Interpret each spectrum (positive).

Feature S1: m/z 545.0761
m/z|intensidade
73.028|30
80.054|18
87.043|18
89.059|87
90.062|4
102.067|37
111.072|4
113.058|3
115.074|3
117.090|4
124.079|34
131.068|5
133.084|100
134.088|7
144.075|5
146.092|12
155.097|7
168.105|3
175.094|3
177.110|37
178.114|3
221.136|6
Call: By mass alone: 89.059 C4H9O2+, 87.043 C4H7O2+, 73.028 C3H5O2+. Commonly read as 89.059 (polyethylene glycol unit), though other structures fit. Elutes at 308 s.

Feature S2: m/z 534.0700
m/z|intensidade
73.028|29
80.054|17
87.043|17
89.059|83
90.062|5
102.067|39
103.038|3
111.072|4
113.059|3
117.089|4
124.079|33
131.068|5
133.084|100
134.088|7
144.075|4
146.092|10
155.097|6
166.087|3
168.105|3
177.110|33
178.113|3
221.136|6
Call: By mass alone: 89.059 C4H9O2+, 87.043 C4H7O2+, 73.028 C3H5O2+. Commonly read as 89.059 (polyethylene glycol unit), though other structures fit. Elutes at 309 s.

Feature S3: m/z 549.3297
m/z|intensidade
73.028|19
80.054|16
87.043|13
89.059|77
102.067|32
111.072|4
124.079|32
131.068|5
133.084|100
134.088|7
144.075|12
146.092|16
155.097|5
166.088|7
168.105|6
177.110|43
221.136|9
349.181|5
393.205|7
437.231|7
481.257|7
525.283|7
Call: By mass alone: 89.059 C4H9O2+, 87.043 C4H7O2+, 73.028 C3H5O2+. Commonly read as 89.059 (polyethylene glycol unit), though other structures fit. Elutes at 309 s.

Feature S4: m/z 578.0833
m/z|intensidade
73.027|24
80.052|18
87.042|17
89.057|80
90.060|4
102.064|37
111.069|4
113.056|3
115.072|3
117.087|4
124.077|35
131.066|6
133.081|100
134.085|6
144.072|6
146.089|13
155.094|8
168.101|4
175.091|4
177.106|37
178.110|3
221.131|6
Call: By mass alone: 102.064 C3H8N3O+, 73.027 C3H5O2+. Elutes at 311 s.

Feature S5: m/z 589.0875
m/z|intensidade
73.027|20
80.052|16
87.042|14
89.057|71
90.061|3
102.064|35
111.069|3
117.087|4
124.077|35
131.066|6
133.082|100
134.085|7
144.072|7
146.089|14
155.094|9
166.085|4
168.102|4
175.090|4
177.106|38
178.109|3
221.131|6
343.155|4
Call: By mass alone: 124.077 C7H10NO+, 102.064 C3H8N3O+, 73.027 C3H5O2+. Elutes at 311 s.

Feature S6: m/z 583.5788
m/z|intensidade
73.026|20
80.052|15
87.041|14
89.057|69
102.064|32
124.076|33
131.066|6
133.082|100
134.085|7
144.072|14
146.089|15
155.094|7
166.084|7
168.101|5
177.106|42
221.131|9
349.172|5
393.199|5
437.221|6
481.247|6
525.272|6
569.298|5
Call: By mass alone: 102.064 C3H8N3O+, 73.026 C3H5O2+. Elutes at 312 s.

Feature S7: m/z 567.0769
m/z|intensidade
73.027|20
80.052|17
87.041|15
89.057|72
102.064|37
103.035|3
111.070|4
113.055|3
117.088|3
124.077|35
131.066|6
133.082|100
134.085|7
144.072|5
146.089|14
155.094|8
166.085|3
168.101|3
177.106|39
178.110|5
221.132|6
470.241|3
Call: By mass alone: 124.077 C7H10NO+, 102.064 C3H8N3O+, 73.027 C3H5O2+. Elutes at 312 s.

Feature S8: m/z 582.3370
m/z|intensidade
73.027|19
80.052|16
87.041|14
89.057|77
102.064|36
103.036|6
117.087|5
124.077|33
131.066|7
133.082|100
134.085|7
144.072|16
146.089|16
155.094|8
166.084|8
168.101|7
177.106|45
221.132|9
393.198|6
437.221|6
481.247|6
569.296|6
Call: By mass alone: 124.077 C7H10NO+, 102.064 C3H8N3O+, 73.027 C3H5O2+. Elutes at 312 s.

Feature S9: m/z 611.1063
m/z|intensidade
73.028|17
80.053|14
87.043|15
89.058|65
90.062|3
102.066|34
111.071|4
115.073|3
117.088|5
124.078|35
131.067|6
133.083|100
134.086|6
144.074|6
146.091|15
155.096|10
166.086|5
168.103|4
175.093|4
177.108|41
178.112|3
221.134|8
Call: By mass alone: 89.058 C4H9O2+, 87.043 C4H7O2+, 73.028 C3H5O2+. Commonly read as 89.058 (polyethylene glycol unit), though other structures fit. Elutes at 313 s.

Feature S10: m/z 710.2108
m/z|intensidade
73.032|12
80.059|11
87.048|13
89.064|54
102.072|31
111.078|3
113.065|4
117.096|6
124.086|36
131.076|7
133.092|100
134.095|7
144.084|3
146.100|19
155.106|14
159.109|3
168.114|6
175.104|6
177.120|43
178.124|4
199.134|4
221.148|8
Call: Unknown. Elutes at 319 s.

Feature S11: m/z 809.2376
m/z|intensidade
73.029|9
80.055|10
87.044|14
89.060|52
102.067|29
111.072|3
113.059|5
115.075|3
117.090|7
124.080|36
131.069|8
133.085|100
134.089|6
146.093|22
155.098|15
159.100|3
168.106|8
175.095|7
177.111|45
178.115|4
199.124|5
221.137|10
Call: By mass alone: 89.060 C4H9O2+, 87.044 C4H7O2+, 73.029 C3H5O2+. Commonly read as 89.060 (polyethylene glycol unit), though other structures fit. Elutes at 325 s.

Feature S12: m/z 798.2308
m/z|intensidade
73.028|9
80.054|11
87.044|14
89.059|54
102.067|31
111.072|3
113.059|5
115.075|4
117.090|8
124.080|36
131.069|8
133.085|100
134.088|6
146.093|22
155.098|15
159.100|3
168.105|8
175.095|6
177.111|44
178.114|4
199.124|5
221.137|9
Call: By mass alone: 89.059 C4H9O2+, 87.044 C4H7O2+, 73.028 C3H5O2+. Commonly read as 89.059 (polyethylene glycol unit), though other structures fit. Elutes at 326 s.

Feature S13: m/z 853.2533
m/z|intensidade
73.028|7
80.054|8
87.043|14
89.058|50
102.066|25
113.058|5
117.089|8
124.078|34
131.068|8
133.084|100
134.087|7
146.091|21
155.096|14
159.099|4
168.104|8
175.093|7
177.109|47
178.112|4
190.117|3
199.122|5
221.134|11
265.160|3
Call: By mass alone: 89.058 C4H9O2+, 87.043 C4H7O2+, 73.028 C3H5O2+. Commonly read as 89.058 (polyethylene glycol unit), though other structures fit. Elutes at 327 s.

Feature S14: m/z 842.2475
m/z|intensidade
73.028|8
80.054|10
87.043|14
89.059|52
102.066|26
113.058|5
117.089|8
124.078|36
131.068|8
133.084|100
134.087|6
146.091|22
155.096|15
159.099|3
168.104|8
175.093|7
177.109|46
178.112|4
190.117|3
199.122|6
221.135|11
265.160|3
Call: By mass alone: 89.059 C4H9O2+, 87.043 C4H7O2+, 73.028 C3H5O2+. Commonly read as 89.059 (polyethylene glycol unit), though other structures fit. Elutes at 327 s.

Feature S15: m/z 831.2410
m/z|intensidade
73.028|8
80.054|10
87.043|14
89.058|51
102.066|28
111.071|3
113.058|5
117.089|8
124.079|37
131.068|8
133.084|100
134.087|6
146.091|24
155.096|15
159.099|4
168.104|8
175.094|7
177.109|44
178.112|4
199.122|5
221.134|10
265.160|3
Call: By mass alone: 89.058 C4H9O2+, 87.043 C4H7O2+, 73.028 C3H5O2+. Commonly read as 89.058 (polyethylene glycol unit), though other structures fit. Elutes at 327 s.

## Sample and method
Organism or sample type: Homo sapiens
MS platform: maXis
Extract: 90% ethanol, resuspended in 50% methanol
Material: feces (swab extract)
Method: C18 RP-UHPLC, positive ESI, Bruker maXis Impact HD
Study: feeding study
Tags: human, fecal, swab wash test
Accession: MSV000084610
